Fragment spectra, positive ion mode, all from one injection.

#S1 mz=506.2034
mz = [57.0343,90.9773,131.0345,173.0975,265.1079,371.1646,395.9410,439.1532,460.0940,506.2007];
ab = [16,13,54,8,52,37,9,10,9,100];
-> Small ions: 131.0345 C5H7O4+, 57.0343 C3H5O+. RT = 1345 s

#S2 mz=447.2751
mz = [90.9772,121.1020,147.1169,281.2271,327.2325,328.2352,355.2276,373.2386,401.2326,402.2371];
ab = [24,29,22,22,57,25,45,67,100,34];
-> Ion C26H39O6+, likely [M+H]+ of C26H38O6; structure open. RT = 1350 s

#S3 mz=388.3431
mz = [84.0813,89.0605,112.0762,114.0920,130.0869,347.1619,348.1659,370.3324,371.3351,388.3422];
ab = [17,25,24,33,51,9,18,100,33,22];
ann = ["C5H10N+","","C6H10NO+","C6H12NO+","C6H12NO2+","","","","","C22H46NO4+ precursor"]
-> Ion formula C22H46NO4+; adduct and structure open. Confidence 0.94. RT = 1336 s

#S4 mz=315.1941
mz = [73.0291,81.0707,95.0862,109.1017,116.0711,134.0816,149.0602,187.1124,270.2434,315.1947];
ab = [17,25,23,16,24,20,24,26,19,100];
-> Small ions: 109.1017 C8H13+, 95.0862 C7H11+, 81.0707 C6H9+, 73.0291 C3H5O2+. RT = 1354 s

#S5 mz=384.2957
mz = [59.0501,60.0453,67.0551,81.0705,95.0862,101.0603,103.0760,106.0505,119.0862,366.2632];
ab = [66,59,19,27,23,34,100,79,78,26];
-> Small ions: 119.0862 C9H11+, 106.0505 C3H8NO3+, 103.0760 C5H11O2+, 101.0603 C5H9O2+, 95.0862 C7H11+, 81.0705 C6H9+, 67.0551 C5H7+. RT = 1331 s

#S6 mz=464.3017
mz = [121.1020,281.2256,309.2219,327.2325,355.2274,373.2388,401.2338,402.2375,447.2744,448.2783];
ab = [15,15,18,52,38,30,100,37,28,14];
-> Ion C26H42NO6+, likely [M+NH4]+ of C26H38O6; structure open. RT = 1350 s

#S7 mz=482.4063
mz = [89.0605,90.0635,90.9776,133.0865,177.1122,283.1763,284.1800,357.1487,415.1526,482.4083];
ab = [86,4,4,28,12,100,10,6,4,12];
ann = ["","","","","","C12H27O7+","","","","C25H56NO7+ precursor"]
-> Ion C25H56NO7+, likely [M+NH4]+ of C25H52O7; structure open. Confidence 0.90. RT = 1349 s.
Chance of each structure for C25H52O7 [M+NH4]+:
- 0.28 CCCCCCCCCCCCCOCCOCCOCCOCCOCCOCCO
- 0.06 CCCCCCCCCCCC(C)OCCOCCOCCOCCOCCOCCO (in silico)
- 0.66 something else

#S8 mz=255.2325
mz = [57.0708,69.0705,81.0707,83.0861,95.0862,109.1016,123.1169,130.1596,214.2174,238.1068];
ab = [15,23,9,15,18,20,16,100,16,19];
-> Ion C16H31O2+, likely [M+H]+ of C16H30O2; structure open. RT = 1379 s

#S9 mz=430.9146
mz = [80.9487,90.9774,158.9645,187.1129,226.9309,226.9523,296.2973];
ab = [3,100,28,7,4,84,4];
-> Likely inorganic or metal-containing ion. Confidence 0.80. RT = 1409 s

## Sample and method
Sample origin: Cyrtopodium glutiniferum
Acquired on: Q Exactive Plus
Preparation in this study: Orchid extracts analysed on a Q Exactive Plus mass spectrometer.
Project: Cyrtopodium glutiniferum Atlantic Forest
